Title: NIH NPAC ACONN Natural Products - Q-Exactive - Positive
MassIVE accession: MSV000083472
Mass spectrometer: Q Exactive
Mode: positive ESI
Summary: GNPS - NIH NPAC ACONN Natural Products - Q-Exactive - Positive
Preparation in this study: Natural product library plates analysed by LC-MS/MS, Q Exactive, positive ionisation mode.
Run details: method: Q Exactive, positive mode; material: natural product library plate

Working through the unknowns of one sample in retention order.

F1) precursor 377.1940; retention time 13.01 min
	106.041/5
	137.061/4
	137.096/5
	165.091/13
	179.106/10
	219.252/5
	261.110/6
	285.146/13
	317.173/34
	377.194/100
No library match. Formula candidates: C19H30NaO6+ 0.21. Neutral losses: C2H4O2 to 317.173. Fragments with one fitting formula: 137.096 C9H13O+.

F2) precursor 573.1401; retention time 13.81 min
	109.028/20 <C6H5O2+>
	155.034/18 <C7H7O4+>
	169.050/10 <C8H9O4+>
	179.034/9 <C9H7O4+>
	260.068/100 <C14H12O5+•>
	319.082/26 <C16H15O7+>
	337.092/8 <C16H17O8+>
	401.211/7
	477.097/8 <C29H17O7+ (loss of C2H8O4)>
	513.121/9
Tentative composition C31H25O11+.
Candidates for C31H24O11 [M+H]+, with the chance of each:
Xanthoquinodin A1, COC(=O)C12Oc3cc4c(c(O)c3C(O)=C1C(=O)CCC2O)C1C=CC2(C4)C(=O)c3cc(C)cc(O)c3C(O)=C2C1=O, p=31%
Xanthoquinodin B9, COC(=O)C12Oc3c(c(O)cc4c3C3C=CC5(C4)C(=O)c4cc(C)cc(O)c4C(O)=C5C3=O)C(O)=C1C(=O)CCC2O, p=10%
Xanthoquinodin A2, COC(=O)C12Oc3cc4c(c(O)c3C(=O)C1=C(O)CCC2O)C1C=CC2(C4)C(=O)c3cc(C)cc(O)c3C(O)=C2C1=O, p=7%
not listed, p=52%

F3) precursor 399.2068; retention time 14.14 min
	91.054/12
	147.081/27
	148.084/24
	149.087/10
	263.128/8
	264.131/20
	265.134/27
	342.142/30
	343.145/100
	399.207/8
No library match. No formula scored well. Neutral losses: C4H8 to 343.145. Fragments with one fitting formula: 91.054 C7H7+.

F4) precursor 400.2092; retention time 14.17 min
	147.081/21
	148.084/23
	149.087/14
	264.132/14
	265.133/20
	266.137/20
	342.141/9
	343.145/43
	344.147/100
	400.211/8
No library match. No formula scored well. Neutral losses: C4H8 to 344.147.

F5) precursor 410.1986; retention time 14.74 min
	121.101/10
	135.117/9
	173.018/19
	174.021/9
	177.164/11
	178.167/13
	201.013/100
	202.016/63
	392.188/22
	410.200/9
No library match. No formula scored well. Neutral losses: H2O to 392.188. Fragments with one fitting formula: 135.117 C10H15+, 121.101 C9H13+.

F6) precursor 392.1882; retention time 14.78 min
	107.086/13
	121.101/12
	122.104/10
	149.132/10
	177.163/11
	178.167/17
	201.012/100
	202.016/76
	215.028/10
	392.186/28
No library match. No formula scored well. Fragments with one fitting formula: 149.132 C11H17+, 121.101 C9H13+, 107.086 C8H11+.

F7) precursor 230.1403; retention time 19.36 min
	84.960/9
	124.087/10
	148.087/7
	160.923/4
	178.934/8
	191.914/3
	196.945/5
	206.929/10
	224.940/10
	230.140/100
Tentative composition C12H16N5+.
